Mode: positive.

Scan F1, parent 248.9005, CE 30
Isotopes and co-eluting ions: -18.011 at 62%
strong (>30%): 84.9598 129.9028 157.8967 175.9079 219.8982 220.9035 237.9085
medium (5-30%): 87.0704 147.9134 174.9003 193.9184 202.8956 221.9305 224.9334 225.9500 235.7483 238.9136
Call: Likely inorganic or metal-containing ion. (p = 0.80). Retention 0.7 min.

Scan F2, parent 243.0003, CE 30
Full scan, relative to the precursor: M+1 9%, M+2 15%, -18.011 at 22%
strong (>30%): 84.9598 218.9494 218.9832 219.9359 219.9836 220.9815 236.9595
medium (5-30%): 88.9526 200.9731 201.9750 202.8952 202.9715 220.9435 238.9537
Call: Likely inorganic or metal-containing ion. (p = 0.80). Retention 0.7 min.

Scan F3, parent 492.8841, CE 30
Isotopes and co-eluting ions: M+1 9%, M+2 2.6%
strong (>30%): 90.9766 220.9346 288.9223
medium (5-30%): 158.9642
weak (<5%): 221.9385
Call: Likely inorganic or metal-containing ion. (p = 0.80). Retention 0.7 min.

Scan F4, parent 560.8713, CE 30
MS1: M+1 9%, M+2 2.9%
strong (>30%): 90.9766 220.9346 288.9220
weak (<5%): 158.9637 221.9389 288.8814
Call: Likely inorganic or metal-containing ion. (p = 0.80). Retention 0.7 min.

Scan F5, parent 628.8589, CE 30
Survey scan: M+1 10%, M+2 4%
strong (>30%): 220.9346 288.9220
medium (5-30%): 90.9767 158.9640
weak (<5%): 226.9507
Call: Likely inorganic or metal-containing ion. (p = 0.80). Retention 0.7 min.

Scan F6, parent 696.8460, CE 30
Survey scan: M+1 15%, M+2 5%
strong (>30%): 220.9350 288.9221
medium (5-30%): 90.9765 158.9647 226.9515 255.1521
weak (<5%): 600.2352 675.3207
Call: Likely inorganic or metal-containing ion. (p = 0.80). Retention 0.7 min.

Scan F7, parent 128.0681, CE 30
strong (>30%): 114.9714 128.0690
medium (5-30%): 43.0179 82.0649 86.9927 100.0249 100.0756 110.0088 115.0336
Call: Composition C4H11NNaO2+; not identified further. Another ion of the same compound would help confirm this. The spectrum may be mixed. Retention 0.8 min.

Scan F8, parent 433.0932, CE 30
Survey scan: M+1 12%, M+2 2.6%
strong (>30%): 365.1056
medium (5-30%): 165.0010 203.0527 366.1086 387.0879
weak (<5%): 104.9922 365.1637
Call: Tentative formulas, best first: C20H16F3N4O2S+, score 0.22. Retention 0.8 min.

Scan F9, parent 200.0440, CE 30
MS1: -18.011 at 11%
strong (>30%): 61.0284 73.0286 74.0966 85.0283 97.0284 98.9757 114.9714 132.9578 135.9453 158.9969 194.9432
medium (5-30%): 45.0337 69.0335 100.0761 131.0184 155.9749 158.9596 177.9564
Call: Likely multiply charged ion. Another ion of the same compound would help confirm this. (p = 0.90). Retention 0.8 min.

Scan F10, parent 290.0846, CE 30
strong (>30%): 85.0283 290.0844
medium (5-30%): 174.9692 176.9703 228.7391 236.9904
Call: Best ion formula, uncertain: C15H16NO3S+. The spectrum may be mixed. Retention 0.8 min.

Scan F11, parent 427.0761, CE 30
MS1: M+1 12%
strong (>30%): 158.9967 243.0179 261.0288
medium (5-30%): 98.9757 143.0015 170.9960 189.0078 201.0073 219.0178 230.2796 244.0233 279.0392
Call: Likely metal adduct ion. (p = 0.58). Retention 0.8 min.

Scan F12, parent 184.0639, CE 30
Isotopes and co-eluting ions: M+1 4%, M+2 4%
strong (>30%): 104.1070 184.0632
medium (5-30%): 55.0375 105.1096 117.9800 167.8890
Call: Likely formula C5H13NO4S ([M+H]+, ion C5H14NO4S+). Class: Organic sulfuric acids and derivatives. (p = 0.82). Retention 0.8 min.
Structure candidates for C5H13NO4S [M+H]+, most likely first: choline sulfate, C[N+](C)(C)CCOS(=O)(=O)[O-], p=0.38; none of these, p=0.62
Peak assignments: m/z 104.1070 C5H14NO+ loss of SO3; m/z 184.0632 C5H14NO4S+ precursor

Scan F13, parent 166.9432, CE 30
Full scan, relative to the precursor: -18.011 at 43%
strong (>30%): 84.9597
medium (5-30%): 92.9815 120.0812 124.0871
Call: Likely inorganic or metal-containing ion. (p = 0.65). Retention 0.8 min.

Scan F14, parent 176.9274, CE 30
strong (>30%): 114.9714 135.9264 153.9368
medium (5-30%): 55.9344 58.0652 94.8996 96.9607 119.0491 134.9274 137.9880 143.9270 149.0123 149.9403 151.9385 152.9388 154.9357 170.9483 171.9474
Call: Likely inorganic or metal-containing ion. (p = 0.80) The spectrum may be mixed. Retention 0.9 min.

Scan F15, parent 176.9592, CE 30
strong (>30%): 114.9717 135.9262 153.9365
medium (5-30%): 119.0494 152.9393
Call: Likely inorganic or metal-containing ion. (p = 0.80) The spectrum may be mixed. Retention 1.0 min.

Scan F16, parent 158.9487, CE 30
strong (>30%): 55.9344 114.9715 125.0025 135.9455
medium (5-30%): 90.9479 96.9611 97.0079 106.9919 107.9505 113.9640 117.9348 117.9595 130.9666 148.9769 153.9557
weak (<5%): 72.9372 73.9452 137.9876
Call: Likely inorganic or metal-containing ion. (p = 0.80) The spectrum may be mixed. Retention 1.0 min.

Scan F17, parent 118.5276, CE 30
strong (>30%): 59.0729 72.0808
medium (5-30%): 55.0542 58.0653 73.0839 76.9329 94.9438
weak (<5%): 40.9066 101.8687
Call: Not annotated. The spectrum may be mixed. Retention 1.5 min.

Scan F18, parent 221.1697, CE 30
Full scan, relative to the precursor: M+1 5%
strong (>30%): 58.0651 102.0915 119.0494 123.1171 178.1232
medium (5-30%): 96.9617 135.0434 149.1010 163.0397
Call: Fragments with one fitting formula: 102.0915 C5H12NO+, 58.0651 C3H8N+. Retention 1.7 min.

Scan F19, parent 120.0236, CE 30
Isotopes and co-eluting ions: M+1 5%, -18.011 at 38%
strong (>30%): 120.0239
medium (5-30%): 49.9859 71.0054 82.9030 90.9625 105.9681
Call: Likely inorganic or metal-containing ion. (p = 0.65). Retention 1.8 min.

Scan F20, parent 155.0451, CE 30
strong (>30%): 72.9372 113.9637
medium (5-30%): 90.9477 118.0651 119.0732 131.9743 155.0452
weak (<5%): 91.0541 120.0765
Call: Composition C8H9ClN+; not identified further. What was isolated is the M+1 isotope of that ion. The spectrum may be mixed. Retention 2.2 min.

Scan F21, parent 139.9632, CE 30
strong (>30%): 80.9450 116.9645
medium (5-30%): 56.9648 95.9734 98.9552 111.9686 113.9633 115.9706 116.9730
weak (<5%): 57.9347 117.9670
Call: Likely inorganic or metal-containing ion. (p = 0.80) The spectrum may be mixed. Retention 2.3 min.

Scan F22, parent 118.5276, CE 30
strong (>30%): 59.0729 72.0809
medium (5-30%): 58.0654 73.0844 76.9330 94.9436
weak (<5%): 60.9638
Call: Unknown. The spectrum may be mixed. Retention 2.5 min.

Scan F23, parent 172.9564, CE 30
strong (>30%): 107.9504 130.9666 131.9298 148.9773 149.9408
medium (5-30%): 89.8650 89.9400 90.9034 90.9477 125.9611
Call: Likely inorganic or metal-containing ion. (p = 0.80) The spectrum may be mixed. Retention 3.0 min.

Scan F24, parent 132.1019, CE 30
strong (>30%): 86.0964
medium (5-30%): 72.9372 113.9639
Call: Likely formula C6H13NO2 ([M+H]+, ion C6H14NO2+). Class: Carboxylic acids and derivatives. (p = 0.84) The spectrum may be mixed. Retention 3.0 min.
Structure candidates for C6H13NO2 [M+H]+, most likely first: Isoleucine, CCC(C)C(N)C(=O)O, p=0.30; Leucine, CC(C)CC(N)C(=O)O, p=0.06; none of these, p=0.64
Peak assignments: m/z 86.0964 C5H12N+ loss of CH2O2

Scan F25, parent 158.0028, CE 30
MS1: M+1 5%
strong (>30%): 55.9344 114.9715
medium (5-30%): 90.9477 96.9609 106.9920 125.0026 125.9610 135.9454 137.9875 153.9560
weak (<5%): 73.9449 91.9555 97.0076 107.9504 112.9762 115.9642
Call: Likely inorganic or metal-containing ion. (p = 0.80). Retention 3.1 min.

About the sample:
MS platform: Thermo Orbitrap Exploris 120
Sample: treatment: thermophilic isolate inoculated, 55 C for 48 hours; group: thermophile; strain: isolate ER1; material: sterilized milk culture; method: positive ion mode; chromatography: Reversed phase; ACQUITY UPLC HSS T3 (150 x 2.1mm,1.8um)
Project: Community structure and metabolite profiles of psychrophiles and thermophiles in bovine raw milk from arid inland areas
